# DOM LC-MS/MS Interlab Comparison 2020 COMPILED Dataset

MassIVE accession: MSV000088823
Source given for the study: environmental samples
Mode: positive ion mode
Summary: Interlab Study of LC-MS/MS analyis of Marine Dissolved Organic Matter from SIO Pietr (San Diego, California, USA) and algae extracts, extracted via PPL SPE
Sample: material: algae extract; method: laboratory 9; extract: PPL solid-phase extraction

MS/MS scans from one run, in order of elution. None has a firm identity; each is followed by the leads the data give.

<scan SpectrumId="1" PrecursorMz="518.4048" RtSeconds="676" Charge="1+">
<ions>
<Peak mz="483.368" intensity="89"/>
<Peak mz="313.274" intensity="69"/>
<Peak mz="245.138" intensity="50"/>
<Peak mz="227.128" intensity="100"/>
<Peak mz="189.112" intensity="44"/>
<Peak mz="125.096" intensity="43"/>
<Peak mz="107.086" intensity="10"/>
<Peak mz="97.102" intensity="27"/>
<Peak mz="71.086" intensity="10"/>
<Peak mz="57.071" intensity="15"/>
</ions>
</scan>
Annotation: Tentative composition C28H56NO7+.
Peak formulas, by exact mass: 57.071 C4H9+; 71.086 C5H11+; 97.102 C7H13+; 107.086 C8H11+; 125.096 C8H13O+; 189.112 C9H17O4+; 227.128 C12H19O4+; 245.138 C12H21O5+; 313.274 C19H37O3+; 483.368 C28H51O6+ (loss of H2O + NH3)

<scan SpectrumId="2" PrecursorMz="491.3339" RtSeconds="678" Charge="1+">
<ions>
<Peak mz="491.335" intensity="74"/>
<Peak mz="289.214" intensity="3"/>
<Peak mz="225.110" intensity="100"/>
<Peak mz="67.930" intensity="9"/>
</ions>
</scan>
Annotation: Tentative composition C27H48NaO6+. Another ion of the same compound would help confirm this.
Peak formulas, by exact mass: 225.110 C10H18NaO4+; 491.335 C27H48NaO6+ (precursor)

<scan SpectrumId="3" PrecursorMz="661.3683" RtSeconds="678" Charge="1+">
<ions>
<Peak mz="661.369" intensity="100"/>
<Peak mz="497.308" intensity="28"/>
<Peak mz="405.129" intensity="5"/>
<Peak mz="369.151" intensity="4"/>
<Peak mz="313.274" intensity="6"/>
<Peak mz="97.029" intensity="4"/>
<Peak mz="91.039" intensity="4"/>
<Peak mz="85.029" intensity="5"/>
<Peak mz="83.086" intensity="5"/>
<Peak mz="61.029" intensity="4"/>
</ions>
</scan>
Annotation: Fragments with one fitting formula: 97.029 C5H5O2+, 91.039 C3H7O3+, 85.029 C4H5O2+, 83.086 C6H11+.

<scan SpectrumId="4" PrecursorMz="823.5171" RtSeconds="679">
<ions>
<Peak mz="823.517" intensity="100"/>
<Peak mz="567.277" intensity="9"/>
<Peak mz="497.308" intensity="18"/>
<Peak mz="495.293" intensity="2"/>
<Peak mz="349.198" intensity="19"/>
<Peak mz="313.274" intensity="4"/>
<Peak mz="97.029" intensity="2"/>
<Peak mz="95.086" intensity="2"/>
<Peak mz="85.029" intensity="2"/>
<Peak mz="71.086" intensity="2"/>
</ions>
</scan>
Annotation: Fragments with one fitting formula: 97.029 C5H5O2+, 95.086 C7H11+, 85.029 C4H5O2+.

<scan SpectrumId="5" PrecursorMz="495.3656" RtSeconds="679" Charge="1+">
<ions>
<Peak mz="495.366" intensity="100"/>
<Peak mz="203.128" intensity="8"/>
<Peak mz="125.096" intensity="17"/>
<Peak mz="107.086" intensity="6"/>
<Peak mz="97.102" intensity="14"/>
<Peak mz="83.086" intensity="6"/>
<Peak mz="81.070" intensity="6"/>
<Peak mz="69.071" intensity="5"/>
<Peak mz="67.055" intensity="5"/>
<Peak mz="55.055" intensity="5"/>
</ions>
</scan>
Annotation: Tentative composition C29H51O6+.
Peak formulas, by exact mass: 55.055 C4H7+; 67.055 C5H7+; 69.071 C5H9+; 81.070 C6H9+; 83.086 C6H11+; 97.102 C7H13+; 107.086 C8H11+; 125.096 C8H13O+; 203.128 C10H19O4+; 495.366 C29H51O6+ (precursor)

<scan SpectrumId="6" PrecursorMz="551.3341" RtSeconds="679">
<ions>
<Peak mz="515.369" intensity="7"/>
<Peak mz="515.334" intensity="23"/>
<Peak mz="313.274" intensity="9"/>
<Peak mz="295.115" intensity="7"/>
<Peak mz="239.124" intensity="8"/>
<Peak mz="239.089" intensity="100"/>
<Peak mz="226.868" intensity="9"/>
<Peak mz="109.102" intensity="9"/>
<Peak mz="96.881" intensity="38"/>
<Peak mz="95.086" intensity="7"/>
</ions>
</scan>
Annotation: The ion is C29H52KO7+. Another ion of the same compound would help confirm this.

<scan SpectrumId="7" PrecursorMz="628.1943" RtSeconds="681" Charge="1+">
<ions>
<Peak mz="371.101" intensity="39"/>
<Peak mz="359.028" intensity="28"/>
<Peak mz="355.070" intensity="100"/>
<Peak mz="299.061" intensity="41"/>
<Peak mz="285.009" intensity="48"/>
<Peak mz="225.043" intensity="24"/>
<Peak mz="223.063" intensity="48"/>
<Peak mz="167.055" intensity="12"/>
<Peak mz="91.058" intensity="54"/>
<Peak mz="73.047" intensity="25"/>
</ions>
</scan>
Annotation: Likely siloxane background ion.

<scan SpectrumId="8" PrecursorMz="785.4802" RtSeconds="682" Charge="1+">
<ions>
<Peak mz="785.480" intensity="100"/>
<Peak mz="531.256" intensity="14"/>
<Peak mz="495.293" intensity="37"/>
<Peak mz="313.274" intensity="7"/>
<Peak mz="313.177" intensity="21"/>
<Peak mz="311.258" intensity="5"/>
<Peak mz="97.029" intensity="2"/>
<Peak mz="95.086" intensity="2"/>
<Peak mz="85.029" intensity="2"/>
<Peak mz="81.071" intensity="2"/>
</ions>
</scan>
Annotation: Fragments with one fitting formula: 97.029 C5H5O2+, 95.086 C7H11+, 85.029 C4H5O2+.

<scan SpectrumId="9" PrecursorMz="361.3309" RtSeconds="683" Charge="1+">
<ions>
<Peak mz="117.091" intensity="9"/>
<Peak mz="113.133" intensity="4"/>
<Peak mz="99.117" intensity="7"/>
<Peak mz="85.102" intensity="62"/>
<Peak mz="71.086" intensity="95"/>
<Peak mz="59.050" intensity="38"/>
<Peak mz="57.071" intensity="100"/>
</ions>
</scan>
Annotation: Tentatively 1-[1-(1-dodecoxypropan-2-yloxy)propan-2-yloxy]propan-2-ol, CCCCCCCCCCCCOCC(C)OCC(C)OCC(C)O or a related isomer (C21H44O4, [M+H]+). Class: Organooxygen compounds.
Peak formulas, by exact mass: 57.071 C4H9+; 59.050 C3H7O+; 71.086 C5H11+; 85.102 C6H13+; 99.117 C7H15+; 117.091 C6H13O2+
Structure candidates for C21H44O4 [M+H]+, most likely first: 1-[1-(1-dodecoxypropan-2-yloxy)propan-2-yloxy]propan-2-ol, CCCCCCCCCCCCOCC(C)OCC(C)OCC(C)O 0.53; 2-[2-(2-dodecoxypropoxy)propoxy]propan-1-ol, CCCCCCCCCCCCOC(C)COC(C)COC(C)CO 0.08; other 0.39

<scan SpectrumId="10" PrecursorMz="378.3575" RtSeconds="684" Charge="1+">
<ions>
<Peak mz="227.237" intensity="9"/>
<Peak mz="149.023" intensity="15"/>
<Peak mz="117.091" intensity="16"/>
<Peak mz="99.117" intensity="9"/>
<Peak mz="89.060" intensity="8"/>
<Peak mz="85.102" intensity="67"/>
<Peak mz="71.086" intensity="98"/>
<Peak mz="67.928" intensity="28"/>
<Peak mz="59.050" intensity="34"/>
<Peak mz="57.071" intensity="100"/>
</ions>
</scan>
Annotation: Tentatively 1-[1-(1-dodecoxypropan-2-yloxy)propan-2-yloxy]propan-2-ol, CCCCCCCCCCCCOCC(C)OCC(C)OCC(C)O or a related isomer (C21H44O4, [M+NH4]+). Class: Organooxygen compounds.
Peak formulas, by exact mass: 57.071 C4H9+; 59.050 C3H7O+; 71.086 C5H11+; 85.102 C6H13+; 99.117 C7H15+; 117.091 C6H13O2+
Structure candidates for C21H44O4 [M+NH4]+, most likely first: 1-[1-(1-dodecoxypropan-2-yloxy)propan-2-yloxy]propan-2-ol, CCCCCCCCCCCCOCC(C)OCC(C)OCC(C)O 0.68; 2-[2-(2-dodecoxypropoxy)propoxy]propan-1-ol, CCCCCCCCCCCCOC(C)COC(C)COC(C)CO 0.08; other 0.24

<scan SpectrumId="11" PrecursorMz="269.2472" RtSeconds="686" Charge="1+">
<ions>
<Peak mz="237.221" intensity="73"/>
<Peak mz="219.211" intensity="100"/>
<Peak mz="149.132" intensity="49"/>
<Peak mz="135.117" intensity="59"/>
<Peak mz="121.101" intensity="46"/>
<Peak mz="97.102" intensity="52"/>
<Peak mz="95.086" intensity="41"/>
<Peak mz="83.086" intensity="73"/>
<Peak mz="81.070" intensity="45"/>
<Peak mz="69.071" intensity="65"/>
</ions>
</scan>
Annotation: The ion is C17H33O2+. Class: Fatty Acyls.
Peak formulas, by exact mass: 69.071 C5H9+; 81.070 C6H9+ (loss of C11H24O2); 83.086 C6H11+ (loss of C11H22O2); 95.086 C7H11+ (loss of C10H22O2); 97.102 C7H13+ (loss of C10H20O2); 121.101 C9H13+ (loss of C8H20O2); 135.117 C10H15+ (loss of C7H18O2); 219.211 C16H27+ (loss of CH6O2); 237.221 C16H29O+ (loss of CH4O)

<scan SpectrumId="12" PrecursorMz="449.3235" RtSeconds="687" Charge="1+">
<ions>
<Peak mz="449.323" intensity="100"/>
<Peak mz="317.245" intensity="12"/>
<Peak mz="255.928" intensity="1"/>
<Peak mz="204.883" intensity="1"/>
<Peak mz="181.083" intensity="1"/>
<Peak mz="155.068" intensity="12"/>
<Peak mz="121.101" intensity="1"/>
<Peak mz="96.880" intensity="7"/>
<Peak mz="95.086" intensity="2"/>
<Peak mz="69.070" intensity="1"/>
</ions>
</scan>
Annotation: C25H46NaO5+; most likely C25H46O5 as [M+Na]+. No structure assigned. Another ion of the same compound would help confirm this.
Peak formulas, by exact mass: 69.070 C5H9+; 95.086 C7H11+; 121.101 C9H13+; 155.068 C6H12NaO3+; 181.083 C8H14NaO3+; 317.245 C19H34NaO2+ (loss of C6H12O3); 449.323 C25H46NaO5+ (precursor)

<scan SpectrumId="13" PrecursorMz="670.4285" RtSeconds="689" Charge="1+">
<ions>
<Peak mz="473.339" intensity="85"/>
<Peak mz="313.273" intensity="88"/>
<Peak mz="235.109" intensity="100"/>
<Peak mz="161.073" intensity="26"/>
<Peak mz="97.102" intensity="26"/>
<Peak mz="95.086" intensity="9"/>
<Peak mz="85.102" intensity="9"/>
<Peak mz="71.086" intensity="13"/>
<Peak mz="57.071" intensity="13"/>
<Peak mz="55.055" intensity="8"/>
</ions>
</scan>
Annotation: Tentative formulas, best first: C32H65NO11P+ 0.77. Assuming C32H65NO11P+: peaks explained: 473.339 C26H50O5P+, 313.273 C19H37O3+, 235.109 C10H20O4P+, 97.102 C7H13+, 95.086 C7H11+, 85.102 C6H13+, 71.086 C5H11+, 57.071 C4H9+, 55.055 C4H7+.

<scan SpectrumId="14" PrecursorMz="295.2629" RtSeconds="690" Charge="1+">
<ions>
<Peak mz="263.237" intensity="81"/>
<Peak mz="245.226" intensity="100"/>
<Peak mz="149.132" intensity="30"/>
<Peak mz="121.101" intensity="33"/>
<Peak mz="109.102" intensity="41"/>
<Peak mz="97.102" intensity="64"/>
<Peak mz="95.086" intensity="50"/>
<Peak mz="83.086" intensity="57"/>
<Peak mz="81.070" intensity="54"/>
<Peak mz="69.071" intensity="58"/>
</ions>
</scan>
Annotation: C19H35O2+; most likely C19H34O2 as [M+H]+. No structure assigned. Class: Fatty Acyls.
Peak formulas, by exact mass: 69.071 C5H9+; 81.070 C6H9+; 83.086 C6H11+; 95.086 C7H11+; 97.102 C7H13+ (loss of C12H22O2); 109.102 C8H13+ (loss of C11H22O2); 121.101 C9H13+ (loss of C10H22O2); 149.132 C11H17+ (loss of C8H18O2); 245.226 C18H29+ (loss of CH6O2); 263.237 C18H31O+ (loss of CH4O)

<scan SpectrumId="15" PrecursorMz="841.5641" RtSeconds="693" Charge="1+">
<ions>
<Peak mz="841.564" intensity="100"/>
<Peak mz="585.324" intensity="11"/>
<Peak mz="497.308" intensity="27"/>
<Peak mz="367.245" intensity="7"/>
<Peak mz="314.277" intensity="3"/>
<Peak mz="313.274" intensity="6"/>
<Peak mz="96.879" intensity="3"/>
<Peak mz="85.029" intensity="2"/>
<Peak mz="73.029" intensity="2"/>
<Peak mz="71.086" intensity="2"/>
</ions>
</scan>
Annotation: C44H82NaO13+; most likely C44H82O13 as [M+Na]+. No structure assigned. Class: Saccharolipids.
Peak formulas, by exact mass: 71.086 C5H11+; 73.029 C3H5O2+; 85.029 C4H5O2+; 313.274 C19H37O3+; 367.245 C19H36NaO5+; 497.308 C25H46NaO8+; 585.324 C28H50NaO11+; 841.564 C44H82NaO13+ (precursor)

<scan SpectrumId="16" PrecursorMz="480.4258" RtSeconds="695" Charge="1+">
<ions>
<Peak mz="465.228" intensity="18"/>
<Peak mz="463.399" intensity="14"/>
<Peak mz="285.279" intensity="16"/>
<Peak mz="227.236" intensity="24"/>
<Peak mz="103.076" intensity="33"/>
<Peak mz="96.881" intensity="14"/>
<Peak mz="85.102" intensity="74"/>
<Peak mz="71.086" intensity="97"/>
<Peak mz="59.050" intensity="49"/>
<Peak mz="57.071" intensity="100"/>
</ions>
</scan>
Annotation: C26H58NO6+; most likely C26H54O6 as [M+NH4]+. No structure assigned.
Peak formulas, by exact mass: 57.071 C4H9+; 59.050 C3H7O+; 71.086 C5H11+; 85.102 C6H13+; 103.076 C5H11O2+; 227.236 C15H31O+
Structure candidates for C26H54O6 [M+NH4]+, most likely first: CCCCCCCCCCCCOCC(C)OCC(C)OCC(C)OCC(C)OCCO (in silico) 0.06; CCCCCCCCCCCOCC(C)OCC(C)OCC(C)OCC(C)OCC(C)O (in silico) 0.05; other 0.89

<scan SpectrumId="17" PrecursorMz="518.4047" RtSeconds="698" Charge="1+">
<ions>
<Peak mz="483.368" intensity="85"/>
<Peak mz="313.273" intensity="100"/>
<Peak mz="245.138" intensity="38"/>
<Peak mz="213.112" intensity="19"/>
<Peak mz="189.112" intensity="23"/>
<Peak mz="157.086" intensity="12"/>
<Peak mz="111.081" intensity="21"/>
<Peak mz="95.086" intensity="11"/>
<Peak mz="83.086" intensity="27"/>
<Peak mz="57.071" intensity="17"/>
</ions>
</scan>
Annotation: Tentative composition C28H56NO7+.
Peak formulas, by exact mass: 57.071 C4H9+; 83.086 C6H11+; 95.086 C7H11+; 111.081 C7H11O+; 157.086 C8H13O3+; 189.112 C9H17O4+; 213.112 C11H17O4+; 245.138 C12H21O5+; 313.273 C19H37O3+; 483.368 C28H51O6+ (loss of H2O + NH3)

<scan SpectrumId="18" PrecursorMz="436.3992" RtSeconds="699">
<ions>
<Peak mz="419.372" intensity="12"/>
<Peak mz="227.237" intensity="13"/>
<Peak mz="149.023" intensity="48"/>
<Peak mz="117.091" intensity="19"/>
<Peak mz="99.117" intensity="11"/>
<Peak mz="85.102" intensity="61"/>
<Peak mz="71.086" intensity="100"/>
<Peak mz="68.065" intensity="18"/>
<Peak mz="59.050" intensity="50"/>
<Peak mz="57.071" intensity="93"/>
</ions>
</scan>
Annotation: Tentatively CCCCCCCCCCCCOCC(C)OCC(C)OCC(C)OCC(C)O or a related isomer (C24H50O5, [M+NH4]+). Class: Organooxygen compounds.
Peak formulas, by exact mass: 57.071 C4H9+; 59.050 C3H7O+; 71.086 C5H11+; 85.102 C6H13+; 99.117 C7H15+; 117.091 C6H13O2+; 227.237 C15H31O+
Structure candidates for C24H50O5 [M+NH4]+, most likely first: CCCCCCCCCCCCOCC(C)OCC(C)OCC(C)OCC(C)O 0.43; 2-[2-[2-(2-dodecoxypropoxy)propoxy]propoxy]propan-1-ol, CCCCCCCCCCCCOC(C)COC(C)COC(C)COC(C)CO 0.21; other 0.36

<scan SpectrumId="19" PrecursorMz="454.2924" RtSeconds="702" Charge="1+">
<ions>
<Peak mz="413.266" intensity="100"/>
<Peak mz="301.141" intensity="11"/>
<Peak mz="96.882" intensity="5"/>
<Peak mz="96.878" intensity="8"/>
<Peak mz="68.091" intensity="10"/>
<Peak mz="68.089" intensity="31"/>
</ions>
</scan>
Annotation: Tentative composition C21H45NO7P+. Class: Glycerophospholipids.
Peak formulas, by exact mass: 301.141 C11H26O7P+ (loss of C10H19N); 413.266 C19H42O7P+ (loss of C2H3N)

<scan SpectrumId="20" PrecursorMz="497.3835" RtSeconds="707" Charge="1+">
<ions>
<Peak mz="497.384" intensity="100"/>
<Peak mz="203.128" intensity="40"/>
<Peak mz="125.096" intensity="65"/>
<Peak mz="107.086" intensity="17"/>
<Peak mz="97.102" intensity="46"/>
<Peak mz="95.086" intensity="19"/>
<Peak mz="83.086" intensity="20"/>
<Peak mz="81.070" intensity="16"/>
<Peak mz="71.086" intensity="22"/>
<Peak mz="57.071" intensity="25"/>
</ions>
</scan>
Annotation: Tentative composition C29H53O6+.
Peak formulas, by exact mass: 57.071 C4H9+; 71.086 C5H11+; 81.070 C6H9+; 83.086 C6H11+; 95.086 C7H11+; 97.102 C7H13+; 107.086 C8H11+; 125.096 C8H13O+; 203.128 C10H19O4+; 497.384 C29H53O6+ (precursor)

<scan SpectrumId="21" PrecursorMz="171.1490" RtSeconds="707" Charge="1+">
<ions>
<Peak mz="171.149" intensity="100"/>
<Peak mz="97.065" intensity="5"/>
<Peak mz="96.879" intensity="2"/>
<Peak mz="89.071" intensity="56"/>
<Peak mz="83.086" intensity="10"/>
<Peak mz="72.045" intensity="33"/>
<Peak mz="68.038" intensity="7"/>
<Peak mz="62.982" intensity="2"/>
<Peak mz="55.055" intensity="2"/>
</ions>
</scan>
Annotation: C9H19N2O+; most likely C9H18N2O as [M+H]+. No structure assigned.
Peak formulas, by exact mass: 72.045 C3H6NO+ (loss of C6H13N); 83.086 C6H11+ (loss of C3H8N2O); 89.071 C3H9N2O+ (loss of C6H10); 97.065 C6H9O+ (loss of C3H10N2); 171.149 C9H19N2O+ (precursor)
Structure candidates for C9H18N2O [M+H]+, most likely first: 3-Cyclohexyl-1,1-dimethylurea, CN(C)C(=O)NC1CCCCC1 0.28; other 0.72

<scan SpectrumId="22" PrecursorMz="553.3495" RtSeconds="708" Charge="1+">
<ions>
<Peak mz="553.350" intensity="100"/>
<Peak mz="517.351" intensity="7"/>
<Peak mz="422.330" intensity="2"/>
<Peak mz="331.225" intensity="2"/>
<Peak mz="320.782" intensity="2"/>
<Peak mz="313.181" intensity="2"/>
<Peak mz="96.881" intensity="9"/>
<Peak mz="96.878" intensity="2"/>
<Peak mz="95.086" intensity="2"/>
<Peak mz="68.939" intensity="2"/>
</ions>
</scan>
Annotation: The ion is C29H54KO7+. Another ion of the same compound would help confirm this.

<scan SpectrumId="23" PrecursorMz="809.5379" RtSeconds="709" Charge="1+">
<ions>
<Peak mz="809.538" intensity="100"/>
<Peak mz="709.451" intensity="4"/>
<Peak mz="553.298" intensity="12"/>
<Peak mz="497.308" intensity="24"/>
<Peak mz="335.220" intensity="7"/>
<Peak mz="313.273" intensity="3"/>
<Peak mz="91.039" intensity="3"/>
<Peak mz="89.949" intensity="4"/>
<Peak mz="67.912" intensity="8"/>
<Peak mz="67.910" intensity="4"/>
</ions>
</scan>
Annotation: Tentative composition C40H82KO13+. Another ion of the same compound would help confirm this.

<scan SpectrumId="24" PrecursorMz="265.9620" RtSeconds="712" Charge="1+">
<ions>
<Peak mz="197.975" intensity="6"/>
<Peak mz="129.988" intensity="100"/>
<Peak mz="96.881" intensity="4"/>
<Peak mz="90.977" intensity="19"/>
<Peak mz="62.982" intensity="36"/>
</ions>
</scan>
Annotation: Likely inorganic or metal-containing ion.

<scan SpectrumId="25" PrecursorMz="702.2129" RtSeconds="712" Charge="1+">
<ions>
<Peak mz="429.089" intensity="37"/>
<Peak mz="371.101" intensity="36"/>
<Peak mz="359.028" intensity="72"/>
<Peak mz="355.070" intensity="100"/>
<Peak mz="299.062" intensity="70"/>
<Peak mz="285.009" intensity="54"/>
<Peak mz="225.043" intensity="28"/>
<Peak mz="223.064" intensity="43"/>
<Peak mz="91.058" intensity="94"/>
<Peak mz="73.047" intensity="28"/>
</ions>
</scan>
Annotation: Likely siloxane background ion.

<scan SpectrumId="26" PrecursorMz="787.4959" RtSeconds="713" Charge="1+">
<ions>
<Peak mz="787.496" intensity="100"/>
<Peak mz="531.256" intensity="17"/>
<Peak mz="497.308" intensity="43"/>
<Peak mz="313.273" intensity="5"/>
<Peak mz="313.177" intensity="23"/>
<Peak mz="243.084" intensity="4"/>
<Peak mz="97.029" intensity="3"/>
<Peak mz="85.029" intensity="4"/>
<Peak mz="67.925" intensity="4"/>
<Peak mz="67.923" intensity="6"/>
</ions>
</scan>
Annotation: C43H72NaO11+; most likely C43H72O11 as [M+Na]+. No structure assigned.
Peak formulas, by exact mass: 85.029 C4H5O2+; 97.029 C5H5O2+; 243.084 C9H16NaO6+; 313.177 C18H26NaO3+; 497.308 C25H46NaO8+; 531.256 C27H40NaO9+; 787.496 C43H72NaO11+ (precursor)

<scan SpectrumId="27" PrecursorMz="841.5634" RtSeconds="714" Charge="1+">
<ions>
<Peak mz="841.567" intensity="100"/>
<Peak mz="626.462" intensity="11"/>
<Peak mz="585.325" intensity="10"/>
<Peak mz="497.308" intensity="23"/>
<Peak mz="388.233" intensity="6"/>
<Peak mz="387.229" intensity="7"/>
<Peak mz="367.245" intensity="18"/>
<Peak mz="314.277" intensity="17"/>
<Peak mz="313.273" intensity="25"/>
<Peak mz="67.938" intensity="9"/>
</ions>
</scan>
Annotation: C44H82NaO13+; most likely C44H82O13 as [M+Na]+. No structure assigned. Class: Saccharolipids.
Peak formulas, by exact mass: 313.273 C19H37O3+; 367.245 C19H36NaO5+; 497.308 C25H46NaO8+; 585.325 C28H50NaO11+; 841.567 C44H82NaO13+ (precursor)

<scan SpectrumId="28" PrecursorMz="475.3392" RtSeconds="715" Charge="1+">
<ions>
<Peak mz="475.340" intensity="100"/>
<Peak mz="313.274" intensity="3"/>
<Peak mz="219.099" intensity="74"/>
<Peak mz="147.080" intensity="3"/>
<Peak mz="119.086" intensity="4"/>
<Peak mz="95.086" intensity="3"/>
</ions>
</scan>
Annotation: Tentative composition C27H48NaO5+.
Peak formulas, by exact mass: 119.086 C9H11+; 147.080 C10H11O+; 219.099 C11H16NaO3+; 313.274 C19H37O3+ (loss of C8H11NaO2); 475.340 C27H48NaO5+ (precursor)

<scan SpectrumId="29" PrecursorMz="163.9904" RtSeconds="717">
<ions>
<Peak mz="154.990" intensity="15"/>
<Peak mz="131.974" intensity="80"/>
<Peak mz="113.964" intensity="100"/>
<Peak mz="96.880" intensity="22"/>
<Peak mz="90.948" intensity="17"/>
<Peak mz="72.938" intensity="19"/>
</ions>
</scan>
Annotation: Likely inorganic or metal-containing ion.

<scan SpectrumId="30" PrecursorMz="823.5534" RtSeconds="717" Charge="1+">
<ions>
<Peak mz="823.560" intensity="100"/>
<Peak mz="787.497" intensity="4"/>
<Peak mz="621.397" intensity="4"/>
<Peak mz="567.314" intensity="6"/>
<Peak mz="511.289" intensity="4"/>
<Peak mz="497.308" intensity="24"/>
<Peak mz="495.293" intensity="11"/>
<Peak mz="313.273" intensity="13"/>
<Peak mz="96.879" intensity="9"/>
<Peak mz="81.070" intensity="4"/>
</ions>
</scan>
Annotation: Tentative composition C44H80NaO12+. Another ion of the same compound would help confirm this.
Peak formulas, by exact mass: 81.070 C6H9+; 495.293 C25H44NaO8+; 497.308 C25H46NaO8+; 511.289 C25H44NaO9+; 567.314 C28H48NaO10+; 621.397 C33H58NaO9+; 823.560 C44H80NaO12+ (precursor)
